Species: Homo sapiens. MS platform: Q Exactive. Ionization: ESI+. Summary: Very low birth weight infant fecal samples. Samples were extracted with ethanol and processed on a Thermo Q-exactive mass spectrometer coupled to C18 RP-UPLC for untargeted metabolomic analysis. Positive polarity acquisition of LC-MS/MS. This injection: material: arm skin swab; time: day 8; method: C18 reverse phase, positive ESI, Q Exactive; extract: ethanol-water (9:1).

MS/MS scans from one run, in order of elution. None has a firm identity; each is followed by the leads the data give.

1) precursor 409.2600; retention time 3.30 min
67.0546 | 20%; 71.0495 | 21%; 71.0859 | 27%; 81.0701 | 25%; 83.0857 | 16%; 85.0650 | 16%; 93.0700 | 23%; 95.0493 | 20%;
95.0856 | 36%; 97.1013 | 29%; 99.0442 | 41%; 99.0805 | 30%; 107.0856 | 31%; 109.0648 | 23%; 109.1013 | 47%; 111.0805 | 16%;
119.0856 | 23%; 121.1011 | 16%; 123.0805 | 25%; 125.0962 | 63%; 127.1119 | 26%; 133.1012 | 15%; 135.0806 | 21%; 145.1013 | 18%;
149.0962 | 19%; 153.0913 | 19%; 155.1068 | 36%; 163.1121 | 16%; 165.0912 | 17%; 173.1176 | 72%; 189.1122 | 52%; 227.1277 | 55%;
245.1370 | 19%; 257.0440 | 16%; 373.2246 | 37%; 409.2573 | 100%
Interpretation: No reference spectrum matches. Ranked ion formulas (unconfirmed): C23H37O6+ (95% of fragment height). By mass alone: 163.1121 C11H15O+, 145.1013 C11H13+, 133.1012 C10H13+, 119.0856 C9H11+, 109.1013 C8H13+, 107.0856 C8H11+, 97.1013 C7H13+, 95.0856 C7H11+, 93.0700 C7H9+, 83.0857 C6H11+, 81.0701 C6H9+, 71.0859 C5H11+, 71.0495 C4H7O+, 67.0546 C5H7+.

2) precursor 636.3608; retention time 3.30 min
55.0547 | 9% = C4H7+; 67.0546 | 9% = C5H7+; 79.0545 | 8% = C6H7+; 81.0701 | 16% = C6H9+; 83.0857 | 13% = C6H11+; 93.0699 | 10% = C7H9+; 95.0856 | 17% = C7H11+; 97.1013 | 37% = C7H13+;
107.0857 | 15% = C8H11+; 109.1012 | 8% = C8H13+; 111.0805 | 6% = C7H11O+; 123.0805 | 29%; 125.0962 | 56%; 133.1013 | 7% = C10H13+; 135.0805 | 9% = C9H11O+; 137.0961 | 6% = C9H13O+;
141.0912 | 7% = C8H13O2+; 143.1070 | 6% = C8H15O2+; 151.0755 | 29% = C9H11O2+; 153.0911 | 10% = C9H13O2+; 169.0863 | 6% = C9H13O3+; 171.1018 | 17% = C9H15O3+; 189.1122 | 49% = C9H17O4+; 213.1123 | 11% = C11H17O4+;
225.1123 | 12% = C12H17O4+; 227.1280 | 100% = C12H19O4+; 228.1313 | 12%; 243.1219 | 6% = C12H19O5+; 245.1384 | 28% = C12H21O5+; 395.2062 | 8%; 397.2219 | 9% = C21H33O7+; 413.2172 | 27% = C21H33O8+;
414.2203 | 8%; 415.2331 | 25% = C21H35O8+; 431.2279 | 10% = C21H35O9+; 583.3093 | 6% = C30H47O11+
Interpretation: Best ion formula, uncertain: C30H54NO13+.

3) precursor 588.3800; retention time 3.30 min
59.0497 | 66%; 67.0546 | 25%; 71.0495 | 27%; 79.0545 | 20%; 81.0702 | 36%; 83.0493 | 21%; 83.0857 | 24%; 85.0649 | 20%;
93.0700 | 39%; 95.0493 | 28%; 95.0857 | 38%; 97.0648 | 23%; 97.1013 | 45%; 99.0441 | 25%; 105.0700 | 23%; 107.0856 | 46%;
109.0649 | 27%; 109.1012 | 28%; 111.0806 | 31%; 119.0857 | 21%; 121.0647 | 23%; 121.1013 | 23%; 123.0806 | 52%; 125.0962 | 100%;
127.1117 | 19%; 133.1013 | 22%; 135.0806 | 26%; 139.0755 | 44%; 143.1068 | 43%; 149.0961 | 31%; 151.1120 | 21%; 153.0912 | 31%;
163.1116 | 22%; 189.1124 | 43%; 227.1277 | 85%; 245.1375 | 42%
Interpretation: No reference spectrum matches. Ranked ion formulas (unconfirmed): C34H55NO5P+ (100% of fragment height). By mass alone: 133.1013 C10H13+, 119.0857 C9H11+, 109.1012 C8H13+, 107.0856 C8H11+, 105.0700 C8H9+, 97.1013 C7H13+, 95.0857 C7H11+, 93.0700 C7H9+, 83.0857 C6H11+, 81.0702 C6H9+, 79.0545 C6H7+, 71.0495 C4H7O+, 67.0546 C5H7+, 59.0497 C3H7O+.

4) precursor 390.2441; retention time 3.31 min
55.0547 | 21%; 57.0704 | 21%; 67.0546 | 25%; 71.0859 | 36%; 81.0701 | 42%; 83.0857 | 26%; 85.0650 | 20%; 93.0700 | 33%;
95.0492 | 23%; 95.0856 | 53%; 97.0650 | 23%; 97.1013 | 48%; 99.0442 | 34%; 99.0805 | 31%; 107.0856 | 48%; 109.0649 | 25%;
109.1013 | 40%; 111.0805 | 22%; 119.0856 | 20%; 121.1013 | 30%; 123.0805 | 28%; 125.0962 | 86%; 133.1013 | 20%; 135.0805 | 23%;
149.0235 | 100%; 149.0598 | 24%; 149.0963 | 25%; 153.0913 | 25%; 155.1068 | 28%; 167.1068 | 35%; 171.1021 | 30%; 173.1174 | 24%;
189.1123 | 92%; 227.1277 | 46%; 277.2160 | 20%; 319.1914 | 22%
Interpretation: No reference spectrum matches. Formula: undetermined. By mass alone: 171.1021 C9H15O3+, 133.1013 C10H13+, 119.0856 C9H11+, 109.1013 C8H13+, 107.0856 C8H11+, 97.1013 C7H13+, 95.0856 C7H11+, 93.0700 C7H9+, 83.0857 C6H11+, 81.0701 C6H9+, 71.0859 C5H11+, 67.0546 C5H7+, 57.0704 C4H9+, 55.0547 C4H7+.

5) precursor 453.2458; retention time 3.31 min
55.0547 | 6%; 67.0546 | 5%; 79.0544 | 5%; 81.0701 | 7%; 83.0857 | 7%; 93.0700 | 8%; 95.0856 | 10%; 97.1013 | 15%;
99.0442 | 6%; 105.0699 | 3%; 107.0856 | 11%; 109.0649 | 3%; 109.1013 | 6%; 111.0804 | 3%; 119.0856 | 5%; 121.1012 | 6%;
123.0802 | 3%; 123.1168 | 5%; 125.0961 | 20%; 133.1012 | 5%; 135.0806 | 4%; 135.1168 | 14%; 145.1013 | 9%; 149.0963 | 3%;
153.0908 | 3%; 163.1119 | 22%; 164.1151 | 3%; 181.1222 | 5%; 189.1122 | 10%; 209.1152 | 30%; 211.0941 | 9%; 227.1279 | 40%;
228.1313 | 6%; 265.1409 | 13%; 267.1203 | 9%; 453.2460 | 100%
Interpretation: Possibly a dimer of the ion at 227.1279. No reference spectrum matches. Ranked ion formulas (unconfirmed): C22H38NaO8+ (100% of fragment height). By mass alone: 145.1013 C11H13+, 135.1168 C10H15+, 133.1012 C10H13+, 123.1168 C9H15+, 119.0856 C9H11+, 109.1013 C8H13+, 107.0856 C8H11+, 105.0699 C8H9+, 97.1013 C7H13+, 95.0856 C7H11+, 93.0700 C7H9+, 83.0857 C6H11+, 81.0701 C6H9+, 79.0544 C6H7+, 67.0546 C5H7+, 55.0547 C4H7+.

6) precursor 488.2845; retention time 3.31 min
55.0547 | 4%; 67.0546 | 4% = C5H7+; 79.0545 | 3%; 81.0701 | 5% = C6H9+; 83.0857 | 5% = C6H11+; 93.0699 | 5% = C7H9+; 95.0856 | 7% = C7H11+; 97.0649 | 2%;
97.1013 | 13% = C7H13+; 99.0442 | 3%; 107.0856 | 9% = C8H11+; 109.1012 | 3%; 119.0857 | 3%; 121.1012 | 4%; 125.0599 | 2%; 125.0962 | 26%;
135.0804 | 3%; 135.1168 | 14% = C10H15+; 143.1068 | 3%; 145.1012 | 7% = C11H13+; 153.0912 | 4%; 163.1119 | 28% = C11H15O+; 164.1153 | 3%; 171.1018 | 10% = C9H15O3+;
181.1224 | 7% = C11H17O2+; 189.1122 | 27% = C9H17O4+; 190.1158 | 2%; 209.1171 | 3%; 227.1280 | 100% = C12H19O4+; 228.1313 | 12%; 245.1384 | 67% = C12H21O5+; 246.1417 | 8%;
283.1537 | 20% = C15H23O5+; 284.1573 | 3%; 453.2482 | 22% = C24H37O8+; 454.2518 | 7%
Interpretation: Best ion formula, uncertain: C24H42NO9+. This ion alone may not settle the call.

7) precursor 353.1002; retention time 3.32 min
67.0547 | 3% = C5H7+; 71.0495 | 4% = C4H7O+; 71.0859 | 5% = C5H11+; 81.0701 | 7% = C6H9+; 83.0494 | 3% = C5H7O+; 85.0649 | 3% = C5H9O+; 93.0700 | 8% = C7H9+; 95.0491 | 4% = C6H7O+;
95.0856 | 6% = C7H11+; 97.0650 | 4% = C6H9O+; 99.0441 | 6% = C5H7O2+; 99.0805 | 6% = C6H11O+; 107.0856 | 6% = C8H11+; 109.0650 | 5% = C7H9O+; 109.1013 | 5% = C8H13+; 111.0806 | 4% = C7H11O+;
119.0855 | 3% = C9H11+; 121.1012 | 4%; 123.0805 | 6%; 125.0962 | 6%; 127.1117 | 4%; 133.1010 | 3% = C10H13+; 135.0804 | 4% = C9H11O+; 137.0961 | 4% = C9H13O+;
147.1166 | 3% = C11H15+; 149.0599 | 4% = C9H9O2+; 149.0961 | 3% = C10H13O+; 151.1119 | 3% = C10H15O+; 155.1067 | 3%; 163.1121 | 3% = C11H15O+; 165.0912 | 4% = C10H13O2+; 165.1273 | 3%;
183.1017 | 4% = C10H15O3+; 317.2112 | 3%; 335.2219 | 4%; 353.1001 | 100% = C18H18NaO6+ (precursor)
Interpretation: C18H18NaO6+; most likely C18H18O6 as [M+Na]+. No structure assigned. A better scan would help confirm this.

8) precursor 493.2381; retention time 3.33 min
71.0495 | 3% = C4H7O+; 81.0702 | 4% = C6H9+; 83.0858 | 3% = C6H11+; 85.0650 | 2% = C5H9O+; 93.0700 | 3% = C7H9+; 95.0492 | 3% = C6H7O+; 95.0856 | 4% = C7H11+; 97.1013 | 5% = C7H13+;
99.0441 | 7% = C5H7O2+; 107.0856 | 5% = C8H11+; 109.0650 | 3% = C7H9O+; 109.1012 | 4% = C8H13+; 111.0804 | 2% = C7H11O+; 119.0857 | 2% = C9H11+; 121.1013 | 3%; 123.0805 | 4%;
125.0962 | 11%; 133.1012 | 3% = C10H13+; 135.0803 | 2% = C9H11O+; 135.1169 | 3% = C10H15+; 143.1067 | 3% = C8H15O2+; 145.1013 | 2% = C11H13+; 149.0960 | 3% = C10H13O+; 153.0911 | 3% = C9H13O2+;
163.1121 | 4% = C11H15O+; 165.0909 | 3% = C10H13O2+; 171.1019 | 2%; 189.1122 | 5% = C9H17O4+; 227.1275 | 3% = C12H19O4+; 245.1377 | 3% = C12H21O5+; 249.1098 | 57% = C12H18NaO4+; 250.1131 | 7%;
267.1201 | 3% = C12H20NaO5+; 305.1356 | 18% = C15H22NaO5+; 306.1393 | 3%; 493.2393 | 100% = C24H38NaO9+ (precursor)
Interpretation: C24H38NaO9+; most likely C24H38O9 as [M+Na]+. No structure assigned.

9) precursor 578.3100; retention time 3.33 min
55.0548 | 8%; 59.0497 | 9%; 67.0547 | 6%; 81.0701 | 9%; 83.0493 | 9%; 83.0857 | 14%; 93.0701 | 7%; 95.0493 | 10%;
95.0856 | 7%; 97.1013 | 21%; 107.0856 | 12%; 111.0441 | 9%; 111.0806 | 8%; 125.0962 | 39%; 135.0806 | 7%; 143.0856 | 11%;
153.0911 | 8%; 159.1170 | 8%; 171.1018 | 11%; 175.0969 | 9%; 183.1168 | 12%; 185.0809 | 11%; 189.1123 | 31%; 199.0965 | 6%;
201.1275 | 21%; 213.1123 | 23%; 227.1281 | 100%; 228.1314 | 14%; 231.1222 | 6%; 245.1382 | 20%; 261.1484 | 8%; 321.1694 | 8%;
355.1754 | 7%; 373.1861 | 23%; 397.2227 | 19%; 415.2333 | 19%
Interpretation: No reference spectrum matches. Ranked ion formulas (unconfirmed): C27H49NO10P+ (96% of fragment height); C34H44NO7+ (96% of fragment height). By mass alone: 159.1170 C12H15+, 143.0856 C11H11+, 107.0856 C8H11+, 97.1013 C7H13+, 95.0856 C7H11+, 93.0701 C7H9+, 83.0857 C6H11+, 81.0701 C6H9+, 67.0547 C5H7+, 59.0497 C3H7O+, 55.0548 C4H7+.

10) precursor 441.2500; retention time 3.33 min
55.0548 | 25% = C4H7+; 67.0546 | 29% = C5H7+; 69.0703 | 19% = C5H9+; 71.0495 | 21% = C4H7O+; 81.0701 | 42% = C6H9+; 83.0494 | 22% = C5H7O+; 83.0857 | 31% = C6H11+; 91.0543 | 25% = C7H7+;
93.0700 | 36% = C7H9+; 95.0492 | 20% = C6H7O+; 95.0856 | 31% = C7H11+; 97.1013 | 69% = C7H13+; 99.0442 | 47% = C5H7O2+; 105.0699 | 25% = C8H9+; 107.0856 | 65% = C8H11+; 109.0648 | 26% = C7H9O+;
109.1013 | 74% = C8H13+; 121.1013 | 18%; 123.0806 | 26%; 125.0962 | 91%; 127.0754 | 21% = C7H11O2+; 127.1117 | 19% = C8H15O+; 133.1012 | 100% = C10H13+; 135.0805 | 22% = C9H11O+;
143.1068 | 19% = C8H15O2+; 151.1119 | 74% = C10H15O+; 153.0913 | 22% = C9H13O2+; 155.1067 | 18% = C9H15O2+; 163.1119 | 18% = C11H15O+; 183.1378 | 20% = C11H19O2+; 189.1123 | 35% = C9H17O4+; 209.1175 | 49% = C12H17O3+;
227.1279 | 58% = C12H19O4+; 253.1433 | 63% = C14H21O4+; 379.2487 | 24% = C22H35O5+; 441.2462 | 58% = C23H37O8+ (precursor)
Interpretation: Best ion formula, uncertain: C23H37O8+.

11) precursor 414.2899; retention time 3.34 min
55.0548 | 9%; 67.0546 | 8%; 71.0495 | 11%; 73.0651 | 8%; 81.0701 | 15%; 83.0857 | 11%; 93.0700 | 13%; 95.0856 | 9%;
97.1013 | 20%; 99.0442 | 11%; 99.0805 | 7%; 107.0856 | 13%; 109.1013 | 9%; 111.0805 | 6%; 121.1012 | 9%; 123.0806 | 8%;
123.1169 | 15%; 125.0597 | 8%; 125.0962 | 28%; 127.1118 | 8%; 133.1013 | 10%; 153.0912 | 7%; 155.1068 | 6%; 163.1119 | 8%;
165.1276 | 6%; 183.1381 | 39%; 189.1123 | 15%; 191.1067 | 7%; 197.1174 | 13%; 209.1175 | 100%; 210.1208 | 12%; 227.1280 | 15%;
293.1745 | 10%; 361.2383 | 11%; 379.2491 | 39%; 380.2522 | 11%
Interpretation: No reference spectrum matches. Formula: undetermined. By mass alone: 133.1013 C10H13+, 123.1169 C9H15+, 109.1013 C8H13+, 107.0856 C8H11+, 97.1013 C7H13+, 95.0856 C7H11+, 93.0700 C7H9+, 83.0857 C6H11+, 81.0701 C6H9+, 73.0651 C4H9O+, 71.0495 C4H7O+, 67.0546 C5H7+, 55.0548 C4H7+.

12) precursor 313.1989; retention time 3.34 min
55.0548 | 20% = C4H7+; 67.0546 | 16% = C5H7+; 69.0339 | 7% = C4H5O+; 69.0702 | 9% = C5H9+; 71.0859 | 7% = C5H11+; 79.0545 | 9% = C6H7+; 81.0701 | 20% = C6H9+; 83.0857 | 26% = C6H11+;
85.1013 | 5% = C6H13+; 93.0700 | 13% = C7H9+; 95.0856 | 17% = C7H11+; 97.1013 | 78% = C7H13+; 98.1045 | 6%; 99.0805 | 9% = C6H11O+; 107.0856 | 25% = C8H11+; 109.1013 | 11% = C8H13+;
111.0805 | 6% = C7H11O+; 113.0961 | 8% = C7H13O+; 119.0856 | 6% = C9H11+; 121.1013 | 11%; 123.0805 | 8%; 125.0962 | 100%; 126.0995 | 9%; 133.1012 | 6% = C10H13+;
135.0805 | 9% = C9H11O+; 135.1168 | 7% = C10H15+; 137.0961 | 5% = C9H13O+; 143.1068 | 11% = C8H15O2+; 147.1168 | 5% = C11H15+; 153.0911 | 14% = C9H13O2+; 171.1019 | 15% = C9H15O3+; 189.1122 | 70% = C9H17O4+;
190.1156 | 8%; 277.1797 | 9% = C17H25O3+; 277.2157 | 11%; 295.2262 | 7%
Interpretation: Best ion formula, uncertain: C17H29O5+.

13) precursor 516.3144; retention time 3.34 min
59.0497 | 21% = C3H7O+; 71.0495 | 24% = C4H7O+; 81.0701 | 33% = C6H9+; 83.0857 | 20% = C6H11+; 85.0650 | 20% = C5H9O+; 93.0700 | 31% = C7H9+; 95.0492 | 23% = C6H7O+; 95.0856 | 37% = C7H11+;
97.0648 | 23% = C6H9O+; 97.1013 | 29% = C7H13+; 99.0442 | 49% = C5H7O2+; 107.0856 | 39% = C8H11+; 109.0649 | 22% = C7H9O+; 109.1013 | 30% = C8H13+; 111.0805 | 25% = C7H11O+; 121.1013 | 30%;
123.0805 | 27%; 125.0962 | 63%; 133.1012 | 19% = C10H13+; 135.0806 | 21% = C9H11O+; 143.1067 | 19% = C8H15O2+; 145.1013 | 19% = C11H13+; 149.0964 | 27% = C10H13O+; 151.1120 | 22% = C10H15O+;
153.0912 | 26% = C9H13O2+; 155.1067 | 21% = C9H15O2+; 163.1120 | 26% = C11H15O+; 167.1070 | 22% = C10H15O2+; 183.1021 | 21% = C10H15O3+; 189.1121 | 20% = C9H17O4+; 193.1222 | 18% = C12H17O2+; 209.1174 | 21% = C12H17O3+;
227.1279 | 100% = C12H19O4+; 245.1373 | 25% = C12H21O5+; 293.1744 | 23% = C17H25O4+; 453.2480 | 21% = C24H37O8+
Interpretation: Best ion formula, uncertain: C26H46NO9+.
Chance of each structure for C26H42O9 [M+NH4]+: Pseudomonic acid D, CC(=CC(=O)OCCCCC=CCCC(=O)O)CC1OCC(CC2OC2C(C)C(C)O)C(O)C1O, p=43%; other, p=57%

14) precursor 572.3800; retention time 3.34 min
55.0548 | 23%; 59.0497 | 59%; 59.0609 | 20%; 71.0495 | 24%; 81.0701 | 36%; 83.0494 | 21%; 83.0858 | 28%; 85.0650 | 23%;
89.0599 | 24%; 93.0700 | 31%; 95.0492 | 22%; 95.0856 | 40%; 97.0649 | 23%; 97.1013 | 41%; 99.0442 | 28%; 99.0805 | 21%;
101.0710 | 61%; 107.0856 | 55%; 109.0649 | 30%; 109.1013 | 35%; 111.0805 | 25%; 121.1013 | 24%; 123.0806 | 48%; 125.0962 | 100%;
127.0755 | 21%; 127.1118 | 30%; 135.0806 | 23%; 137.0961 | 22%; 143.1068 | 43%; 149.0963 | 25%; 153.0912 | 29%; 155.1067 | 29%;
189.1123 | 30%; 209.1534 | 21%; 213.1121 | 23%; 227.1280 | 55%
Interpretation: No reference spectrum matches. Formula: undetermined. By mass alone: 109.1013 C8H13+, 107.0856 C8H11+, 101.0710 C4H9N2O+, 97.1013 C7H13+, 95.0856 C7H11+, 93.0700 C7H9+, 89.0599 C4H9O2+, 83.0858 C6H11+, 83.0494 C5H7O+, 81.0701 C6H9+, 71.0495 C4H7O+, 59.0609 C2H7N2+, 59.0497 C3H7O+, 55.0548 C4H7+. Commonly read as 89.0599 (polyethylene glycol unit), though other structures fit.

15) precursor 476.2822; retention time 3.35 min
59.0497 | 27% = C3H7O+; 67.0546 | 9% = C5H7+; 71.0495 | 22% = C4H7O+; 81.0701 | 17% = C6H9+; 83.0495 | 11% = C5H7O+; 85.0650 | 10% = C5H9O+; 93.0700 | 16% = C7H9+; 95.0493 | 9% = C6H7O+;
95.0857 | 16% = C7H11+; 97.0649 | 11% = C6H9O+; 97.1013 | 19% = C7H13+; 99.0442 | 48% = C5H7O2+; 101.0599 | 18% = C5H9O2+; 105.0700 | 10% = C8H9+; 107.0856 | 25% = C8H11+; 109.0650 | 11% = C7H9O+;
109.1013 | 25% = C8H13+; 111.0806 | 9% = C7H11O+; 123.0806 | 12%; 125.0962 | 39%; 133.1013 | 43% = C10H13+; 135.0806 | 9% = C9H11O+; 149.0963 | 10% = C10H13O+; 151.1119 | 33% = C10H15O+;
155.1069 | 9% = C9H15O2+; 165.0911 | 10% = C10H13O2+; 183.1017 | 18% = C10H15O3+; 189.1124 | 21% = C9H17O4+; 227.1281 | 59% = C12H19O4+; 245.1380 | 20% = C12H21O5+; 253.1435 | 100% = C14H21O4+; 254.1467 | 13%;
271.1535 | 17% = C14H23O5+; 423.2365 | 17% = C23H35O7+; 441.2482 | 32% = C23H37O8+; 442.2513 | 10%
Interpretation: C23H42NO9+; most likely C23H38O9 as [M+NH4]+. No structure assigned. A better scan would help confirm this.
